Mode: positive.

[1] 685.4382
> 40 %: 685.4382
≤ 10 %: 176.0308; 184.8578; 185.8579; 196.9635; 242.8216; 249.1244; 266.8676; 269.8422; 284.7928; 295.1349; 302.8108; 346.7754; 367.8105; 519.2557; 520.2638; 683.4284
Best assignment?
Tentative composition C42H63NaO4P+. Another ion of the same compound would help confirm this. tR 6.8 min.

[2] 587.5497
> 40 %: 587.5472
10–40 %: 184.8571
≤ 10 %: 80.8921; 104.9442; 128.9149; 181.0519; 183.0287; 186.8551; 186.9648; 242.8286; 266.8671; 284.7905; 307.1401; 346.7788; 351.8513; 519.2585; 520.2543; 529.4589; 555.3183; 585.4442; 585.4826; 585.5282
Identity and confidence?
Reads as inorganic or metal-containing ion. tR 7.0 min.

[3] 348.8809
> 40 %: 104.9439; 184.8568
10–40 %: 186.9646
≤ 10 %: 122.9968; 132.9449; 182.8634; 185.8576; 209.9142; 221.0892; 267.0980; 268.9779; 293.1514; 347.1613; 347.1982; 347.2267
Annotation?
Reads as inorganic or metal-containing ion. tR 7.2 min.

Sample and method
Organism: Bacteroides thetaiotaomicron
Acquired on: impact HD
Treatment: chemical mixture
Extract: 50% methanol-water
Medium: diluted BHI
Strain: VPI-5482
Time: 48 h
Setting: anaerobic
Project: Human Gut Bacteria Pilot Biotransformation
Keywords: Anaerobic bacteria, human gut microbiome
